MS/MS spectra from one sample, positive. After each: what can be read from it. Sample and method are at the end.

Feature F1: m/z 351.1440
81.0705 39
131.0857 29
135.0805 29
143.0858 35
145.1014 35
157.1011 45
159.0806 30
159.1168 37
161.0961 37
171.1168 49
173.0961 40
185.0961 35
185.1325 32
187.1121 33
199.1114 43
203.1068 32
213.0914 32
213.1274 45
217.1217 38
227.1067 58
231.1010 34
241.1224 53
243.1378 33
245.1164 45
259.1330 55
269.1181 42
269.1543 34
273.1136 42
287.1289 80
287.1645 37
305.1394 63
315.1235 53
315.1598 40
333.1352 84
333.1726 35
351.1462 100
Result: Precursor loses H2O to 333.1352, 2 H2O to 315.1235, CH2O2 to 305.1394, CH2O2 + H2O to 287.1289. Ion C18H23O7+, likely [M+H]+ of C18H22O7; structure open. Observed at 310 s.

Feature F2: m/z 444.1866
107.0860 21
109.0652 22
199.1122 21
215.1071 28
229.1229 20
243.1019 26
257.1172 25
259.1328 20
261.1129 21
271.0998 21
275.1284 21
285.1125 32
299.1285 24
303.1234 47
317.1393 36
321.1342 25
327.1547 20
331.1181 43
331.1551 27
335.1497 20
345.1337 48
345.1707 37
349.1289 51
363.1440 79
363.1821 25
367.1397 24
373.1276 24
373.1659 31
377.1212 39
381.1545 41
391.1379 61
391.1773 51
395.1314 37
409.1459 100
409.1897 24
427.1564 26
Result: Ion C20H30NO10+, likely [M+NH4]+ of C20H26O10; structure open. Observed at 322 s.

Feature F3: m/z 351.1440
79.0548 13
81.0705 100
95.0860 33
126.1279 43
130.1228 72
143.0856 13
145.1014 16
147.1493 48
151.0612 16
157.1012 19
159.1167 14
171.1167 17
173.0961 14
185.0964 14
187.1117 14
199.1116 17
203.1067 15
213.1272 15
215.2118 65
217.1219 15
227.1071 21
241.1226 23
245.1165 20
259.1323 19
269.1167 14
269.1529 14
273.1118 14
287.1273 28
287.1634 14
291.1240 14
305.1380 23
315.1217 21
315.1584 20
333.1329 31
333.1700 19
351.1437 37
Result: Precursor loses C2H4O2 to 291.1240. Ion C18H23O7+, likely [M+H]+ of C18H22O7; structure open. Observed at 323 s.

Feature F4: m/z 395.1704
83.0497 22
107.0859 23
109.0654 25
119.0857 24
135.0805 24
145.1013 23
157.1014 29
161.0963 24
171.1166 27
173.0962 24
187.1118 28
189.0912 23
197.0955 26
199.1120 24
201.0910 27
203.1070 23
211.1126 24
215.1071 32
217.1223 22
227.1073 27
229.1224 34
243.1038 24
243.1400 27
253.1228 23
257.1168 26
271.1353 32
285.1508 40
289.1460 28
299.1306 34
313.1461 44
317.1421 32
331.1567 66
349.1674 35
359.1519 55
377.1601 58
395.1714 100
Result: Precursor loses H2O to 377.1601, C6H12O6 to 215.1071. Ion C20H27O8+, likely [M+H]+ of C20H26O8; structure open. This scan alone may not settle the call. Observed at 326 s.

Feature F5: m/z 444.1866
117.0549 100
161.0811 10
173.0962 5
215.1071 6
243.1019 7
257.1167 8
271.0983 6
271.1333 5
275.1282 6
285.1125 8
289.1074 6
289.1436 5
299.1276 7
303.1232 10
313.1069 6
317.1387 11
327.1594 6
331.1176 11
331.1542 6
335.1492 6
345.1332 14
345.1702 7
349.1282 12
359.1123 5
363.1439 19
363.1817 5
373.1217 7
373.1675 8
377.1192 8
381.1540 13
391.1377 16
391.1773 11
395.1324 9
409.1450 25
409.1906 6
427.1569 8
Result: Ion C20H30NO10+, likely [M+NH4]+ of C20H26O10; structure open. Observed at 315 s.

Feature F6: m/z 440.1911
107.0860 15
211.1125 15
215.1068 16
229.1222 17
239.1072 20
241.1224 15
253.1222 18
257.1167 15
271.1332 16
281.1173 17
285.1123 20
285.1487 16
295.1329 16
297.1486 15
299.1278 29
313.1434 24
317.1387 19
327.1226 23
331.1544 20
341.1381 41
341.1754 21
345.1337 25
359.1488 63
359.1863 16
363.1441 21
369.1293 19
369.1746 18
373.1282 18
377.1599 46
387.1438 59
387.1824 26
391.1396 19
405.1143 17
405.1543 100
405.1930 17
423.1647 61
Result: Precursor loses NH3 to 423.1647, H2O + NH3 to 405.1543. Ion C21H30NO9+, likely [M+NH4]+ of C21H26O9; structure open. Observed at 319 s.

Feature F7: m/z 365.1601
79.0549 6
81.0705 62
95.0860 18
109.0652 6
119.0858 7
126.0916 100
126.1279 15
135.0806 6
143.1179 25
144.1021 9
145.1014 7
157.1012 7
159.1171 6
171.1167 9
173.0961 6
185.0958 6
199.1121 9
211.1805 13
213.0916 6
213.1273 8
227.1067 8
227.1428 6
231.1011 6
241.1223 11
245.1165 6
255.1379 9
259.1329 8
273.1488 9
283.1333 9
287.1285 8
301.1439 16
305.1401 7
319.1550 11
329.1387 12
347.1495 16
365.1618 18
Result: Precursor loses H2O to 347.1495, CH2O2 to 319.1550, CH2O2 + H2O to 301.1439. Ion C19H25O7+, likely [M+H]+ of C19H24O7; structure open. Observed at 327 s.

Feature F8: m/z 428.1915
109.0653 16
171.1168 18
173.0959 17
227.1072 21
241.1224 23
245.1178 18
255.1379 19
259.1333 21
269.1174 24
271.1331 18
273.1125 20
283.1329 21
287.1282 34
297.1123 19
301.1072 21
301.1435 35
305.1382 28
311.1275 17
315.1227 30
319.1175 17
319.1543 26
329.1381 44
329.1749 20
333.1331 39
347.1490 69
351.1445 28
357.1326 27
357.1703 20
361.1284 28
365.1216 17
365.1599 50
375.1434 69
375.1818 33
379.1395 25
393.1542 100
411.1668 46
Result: Precursor loses NH3 to 411.1668. Ion C20H30NO9+, likely [M+NH4]+ of C20H26O9; structure open. Observed at 323 s.

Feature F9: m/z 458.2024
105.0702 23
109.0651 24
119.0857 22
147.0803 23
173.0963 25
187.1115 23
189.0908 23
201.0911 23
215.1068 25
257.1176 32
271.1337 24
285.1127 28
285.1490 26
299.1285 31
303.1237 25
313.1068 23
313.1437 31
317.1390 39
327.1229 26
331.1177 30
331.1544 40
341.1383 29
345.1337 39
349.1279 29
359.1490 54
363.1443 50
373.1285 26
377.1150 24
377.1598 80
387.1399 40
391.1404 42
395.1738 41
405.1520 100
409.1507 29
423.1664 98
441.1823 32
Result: Precursor loses H2O + NH3 to 423.1664. Ion C21H32NO10+, likely [M+NH4]+ of C21H28O10; structure open. Observed at 320 s.

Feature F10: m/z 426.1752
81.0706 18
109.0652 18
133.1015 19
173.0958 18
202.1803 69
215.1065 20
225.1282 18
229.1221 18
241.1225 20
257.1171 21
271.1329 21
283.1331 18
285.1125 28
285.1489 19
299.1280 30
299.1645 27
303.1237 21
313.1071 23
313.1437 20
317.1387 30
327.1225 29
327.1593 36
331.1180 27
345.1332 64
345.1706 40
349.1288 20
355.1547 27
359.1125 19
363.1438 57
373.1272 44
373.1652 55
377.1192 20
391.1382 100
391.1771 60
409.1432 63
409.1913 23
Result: Precursor loses H2O + NH3 to 391.1382. Ion C20H28NO9+, likely [M+NH4]+ of C20H24O9; structure open. Observed at 312 s.

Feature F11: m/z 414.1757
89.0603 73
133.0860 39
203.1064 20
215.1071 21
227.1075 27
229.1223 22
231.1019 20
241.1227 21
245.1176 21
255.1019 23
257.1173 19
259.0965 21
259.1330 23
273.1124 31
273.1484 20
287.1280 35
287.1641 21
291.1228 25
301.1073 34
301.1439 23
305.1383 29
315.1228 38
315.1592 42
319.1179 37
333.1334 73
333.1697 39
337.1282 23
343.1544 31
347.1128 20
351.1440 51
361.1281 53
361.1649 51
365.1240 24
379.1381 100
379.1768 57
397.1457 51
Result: Ion C19H28NO9+, likely [M+NH4]+ of C19H24O9; structure open. Observed at 312 s.

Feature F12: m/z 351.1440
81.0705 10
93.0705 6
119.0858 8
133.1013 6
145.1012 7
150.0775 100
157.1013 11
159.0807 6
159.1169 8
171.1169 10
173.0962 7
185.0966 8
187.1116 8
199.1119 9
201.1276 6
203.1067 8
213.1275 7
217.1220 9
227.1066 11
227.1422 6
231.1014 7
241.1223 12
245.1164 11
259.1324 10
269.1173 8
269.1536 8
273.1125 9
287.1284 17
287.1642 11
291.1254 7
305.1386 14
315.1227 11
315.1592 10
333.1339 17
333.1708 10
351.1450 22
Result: Precursor loses H2O to 333.1339, 2 H2O to 315.1227, CH2O2 to 305.1386, CH2O2 + H2O to 287.1284. Ion C18H23O7+, likely [M+H]+ of C18H22O7; structure open. Observed at 318 s.

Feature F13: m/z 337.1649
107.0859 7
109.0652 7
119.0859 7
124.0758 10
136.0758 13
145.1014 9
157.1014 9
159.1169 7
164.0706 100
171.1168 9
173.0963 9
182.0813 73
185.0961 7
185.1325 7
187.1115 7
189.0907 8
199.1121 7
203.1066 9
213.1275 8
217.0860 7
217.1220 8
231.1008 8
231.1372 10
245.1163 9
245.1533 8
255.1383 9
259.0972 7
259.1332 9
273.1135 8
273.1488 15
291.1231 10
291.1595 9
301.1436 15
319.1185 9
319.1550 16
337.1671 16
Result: Precursor loses H2O to 319.1550, 2 H2O to 301.1436, CH2O2 + H2O to 273.1488. Ion C18H25O6+, likely [M+H]+ of C18H24O6; structure open. Much of the strong signal is not assigned to this ion. Observed at 321 s.

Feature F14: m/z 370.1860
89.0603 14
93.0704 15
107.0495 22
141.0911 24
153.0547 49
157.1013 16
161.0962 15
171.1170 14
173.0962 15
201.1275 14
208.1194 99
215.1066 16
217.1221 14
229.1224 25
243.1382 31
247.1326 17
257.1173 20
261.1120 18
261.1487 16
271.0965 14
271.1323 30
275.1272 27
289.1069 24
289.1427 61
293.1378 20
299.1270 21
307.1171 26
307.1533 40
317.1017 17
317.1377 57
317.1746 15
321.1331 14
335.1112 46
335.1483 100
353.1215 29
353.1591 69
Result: The ion is C18H28NO7+. Another ion of the same compound would help confirm this. Observed at 324 s.

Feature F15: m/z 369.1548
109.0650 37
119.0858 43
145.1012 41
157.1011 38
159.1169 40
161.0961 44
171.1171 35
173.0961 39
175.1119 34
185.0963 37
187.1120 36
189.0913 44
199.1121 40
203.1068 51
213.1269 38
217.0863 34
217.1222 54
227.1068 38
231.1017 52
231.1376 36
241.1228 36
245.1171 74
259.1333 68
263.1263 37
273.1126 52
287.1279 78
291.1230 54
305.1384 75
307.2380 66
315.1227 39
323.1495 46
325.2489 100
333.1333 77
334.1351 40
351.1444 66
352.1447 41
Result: Precursor loses H2O to 351.1444, CH2O2 to 323.1495, C6H12O6 to 189.0913. Ion C18H25O8+, likely [M+H]+ of C18H24O8; structure open. Observed at 310 s.

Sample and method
Source given for the study: environmental samples
Instrument: Q Exactive
Study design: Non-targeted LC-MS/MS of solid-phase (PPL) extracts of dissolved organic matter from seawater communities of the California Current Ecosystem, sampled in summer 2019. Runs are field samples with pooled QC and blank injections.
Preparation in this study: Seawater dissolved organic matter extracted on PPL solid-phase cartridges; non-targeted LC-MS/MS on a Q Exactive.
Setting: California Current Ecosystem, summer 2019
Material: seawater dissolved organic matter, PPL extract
Extract: PPL solid-phase extraction
Data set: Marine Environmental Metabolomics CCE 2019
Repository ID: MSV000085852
